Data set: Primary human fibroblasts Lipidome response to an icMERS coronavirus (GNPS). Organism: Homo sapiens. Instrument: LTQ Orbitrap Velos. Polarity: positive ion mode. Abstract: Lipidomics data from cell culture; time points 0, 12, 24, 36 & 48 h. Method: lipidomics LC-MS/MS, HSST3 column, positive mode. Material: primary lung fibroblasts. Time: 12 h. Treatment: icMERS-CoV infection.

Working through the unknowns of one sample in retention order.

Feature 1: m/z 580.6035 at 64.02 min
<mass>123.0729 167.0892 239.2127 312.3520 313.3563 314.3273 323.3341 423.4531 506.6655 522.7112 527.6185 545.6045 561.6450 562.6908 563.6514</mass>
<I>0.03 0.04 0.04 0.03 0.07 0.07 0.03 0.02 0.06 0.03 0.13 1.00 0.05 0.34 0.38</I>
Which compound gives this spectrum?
Tentative composition C38H78NO2+. A better scan would help confirm this.

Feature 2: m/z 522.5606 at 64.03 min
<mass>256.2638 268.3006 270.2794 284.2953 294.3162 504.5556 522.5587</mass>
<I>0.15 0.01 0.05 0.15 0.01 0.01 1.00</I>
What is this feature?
[M+H]+ of C35H71NO; a weak lead is N-heptadecyloctadecanamide, CCCCCCCCCCCCCCCCCNC(=O)CCCCCCCCCCCCCCCCC or something close to it. Confidence 0.51.
Peak assignments: 522.5587 precursor; 504.5556 C35H70N+ (H2O lost); 294.3162 C20H40N+; 284.2953 C18H38NO+; 270.2794 C17H36NO+; 268.3006 C18H38N+; 256.2638 C16H34NO+
Possible structures for C35H71NO [M+H]+ (probability): N-heptadecyloctadecanamide, CCCCCCCCCCCCCCCCCNC(=O)CCCCCCCCCCCCCCCCC: 0.23; CCCCCCCCCCCCCCCCCCCNC(=O)CCCCCCCCCCCCCCC (in silico): 0.13; N-octadecylheptadecanamide, CCCCCCCCCCCCCCCCCCNC(=O)CCCCCCCCCCCCCCCC: 0.03; something else: 0.61

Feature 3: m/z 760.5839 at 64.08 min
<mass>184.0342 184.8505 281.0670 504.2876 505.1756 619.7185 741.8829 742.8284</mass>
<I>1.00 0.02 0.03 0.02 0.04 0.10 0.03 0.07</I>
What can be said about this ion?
Composition C42H83NO8P+; not identified further. A better scan would help confirm this.

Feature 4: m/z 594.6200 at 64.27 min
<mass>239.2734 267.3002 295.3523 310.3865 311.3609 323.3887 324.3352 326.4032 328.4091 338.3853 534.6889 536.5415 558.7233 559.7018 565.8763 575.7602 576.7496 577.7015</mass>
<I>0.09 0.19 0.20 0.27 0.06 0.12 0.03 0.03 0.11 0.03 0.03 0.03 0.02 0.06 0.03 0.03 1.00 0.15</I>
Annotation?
Composition C39H80NO2+; not identified further. A better scan would help confirm this.

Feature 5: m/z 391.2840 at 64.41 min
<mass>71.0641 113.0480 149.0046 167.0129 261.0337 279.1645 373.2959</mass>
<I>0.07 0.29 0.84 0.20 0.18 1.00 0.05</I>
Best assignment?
Likely siloxane background ion. A better scan would help confirm this. Confidence 0.93.

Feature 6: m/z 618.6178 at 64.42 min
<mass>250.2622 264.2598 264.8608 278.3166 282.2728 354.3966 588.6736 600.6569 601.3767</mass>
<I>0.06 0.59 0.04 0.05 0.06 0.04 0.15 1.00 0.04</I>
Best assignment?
Composition C41H80NO2+; not identified further. A better scan would help confirm this. Some main peaks are unassigned, so the spectrum may be mixed.

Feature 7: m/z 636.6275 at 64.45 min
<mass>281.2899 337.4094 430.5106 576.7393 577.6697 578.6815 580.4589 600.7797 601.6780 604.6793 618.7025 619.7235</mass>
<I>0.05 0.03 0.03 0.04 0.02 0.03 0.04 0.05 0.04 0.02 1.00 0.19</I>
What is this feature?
Composition C41H82NO3+; not identified further. A better scan would help confirm this.

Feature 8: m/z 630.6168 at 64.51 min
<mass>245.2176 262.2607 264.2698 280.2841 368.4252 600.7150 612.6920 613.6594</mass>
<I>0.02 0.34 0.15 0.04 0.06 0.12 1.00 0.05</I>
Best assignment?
Tentative composition C42H80NO2+. Some main peaks are unassigned, so the spectrum may be mixed.

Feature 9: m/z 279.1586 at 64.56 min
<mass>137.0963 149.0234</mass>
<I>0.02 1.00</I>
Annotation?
[M+H]+ of C16H22O4; a weak lead is Dibutyl phthalate, CCCCOC(=O)c1ccccc1C(=O)OCCCC or something close to it. Confidence 0.52.
Peak assignments: 149.0234 C8H5O3+ (C8H18O lost)
Possible structures for C16H22O4 [M+H]+ (probability): Dibutyl phthalate, CCCCOC(=O)c1ccccc1C(=O)OCCCC: 0.52; Diisobutyl phthalate, CC(C)COC(=O)c1ccccc1C(=O)OCC(C)C: 0.07; MEHP, CCCCC(CC)COC(=O)c1ccccc1C(=O)O: 0.05; something else: 0.36

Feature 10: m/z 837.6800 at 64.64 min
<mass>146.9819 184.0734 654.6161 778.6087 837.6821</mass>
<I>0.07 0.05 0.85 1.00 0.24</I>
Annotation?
Probably SM 42:1;O2, C47H95N2O6P, as [M+Na]+. Confidence 0.80.
Peak assignments: 837.6821 precursor; 778.6087 C44H86NNaO6P+ (C3H9N lost); 146.9819 C2H5NaO4P+

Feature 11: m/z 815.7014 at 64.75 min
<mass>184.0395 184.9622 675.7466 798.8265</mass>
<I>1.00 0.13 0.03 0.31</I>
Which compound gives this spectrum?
Tentative composition C47H96N2O6P+.

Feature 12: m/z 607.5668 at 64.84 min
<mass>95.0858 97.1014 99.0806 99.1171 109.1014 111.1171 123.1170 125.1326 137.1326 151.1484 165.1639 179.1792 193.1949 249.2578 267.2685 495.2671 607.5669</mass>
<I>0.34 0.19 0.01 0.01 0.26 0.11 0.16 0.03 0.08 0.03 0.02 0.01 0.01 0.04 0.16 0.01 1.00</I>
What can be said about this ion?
Composition C39H75O4+; not identified further. Confidence 1.00.
Peak assignments: 607.5669 precursor; 267.2685 C18H35O+; 249.2578 C18H33+; 165.1639 C12H21+; 151.1484 C11H19+; 137.1326 C10H17+; 125.1326 C9H17+; 123.1170 C9H15+; 111.1171 C8H15+; 109.1014 C8H13+; 97.1014 C7H13+; 95.0858 C7H11+

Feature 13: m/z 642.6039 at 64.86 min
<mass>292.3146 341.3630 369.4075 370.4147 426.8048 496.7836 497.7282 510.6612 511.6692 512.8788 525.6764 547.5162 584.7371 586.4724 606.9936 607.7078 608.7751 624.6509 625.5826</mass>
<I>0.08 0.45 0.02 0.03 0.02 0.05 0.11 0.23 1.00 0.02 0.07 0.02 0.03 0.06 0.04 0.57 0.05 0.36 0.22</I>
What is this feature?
Tentative composition C39H80NO5+. Some main peaks are unassigned, so the spectrum may be mixed.

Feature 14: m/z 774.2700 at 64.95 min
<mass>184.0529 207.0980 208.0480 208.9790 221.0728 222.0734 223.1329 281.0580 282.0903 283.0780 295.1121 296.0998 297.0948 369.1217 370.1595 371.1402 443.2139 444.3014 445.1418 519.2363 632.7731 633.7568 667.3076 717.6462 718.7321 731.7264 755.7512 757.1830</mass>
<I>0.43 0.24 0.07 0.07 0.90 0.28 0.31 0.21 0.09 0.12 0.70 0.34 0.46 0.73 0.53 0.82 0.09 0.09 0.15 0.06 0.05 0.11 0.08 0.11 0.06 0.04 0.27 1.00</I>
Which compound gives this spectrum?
Likely siloxane background ion. A better scan would help confirm this. Confidence 0.93.

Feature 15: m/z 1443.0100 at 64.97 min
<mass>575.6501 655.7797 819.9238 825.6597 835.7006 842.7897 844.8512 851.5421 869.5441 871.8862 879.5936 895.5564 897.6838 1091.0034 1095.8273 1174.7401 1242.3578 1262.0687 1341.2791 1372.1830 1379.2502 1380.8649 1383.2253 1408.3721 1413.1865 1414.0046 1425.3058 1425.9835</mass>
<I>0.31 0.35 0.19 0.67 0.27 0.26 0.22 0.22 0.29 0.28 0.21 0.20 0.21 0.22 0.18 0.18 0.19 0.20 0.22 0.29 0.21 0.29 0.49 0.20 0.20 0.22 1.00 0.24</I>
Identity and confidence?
Tentative composition C79H146NO17P2+. A better scan would help confirm this. Some main peaks are unassigned, so the spectrum may be mixed.
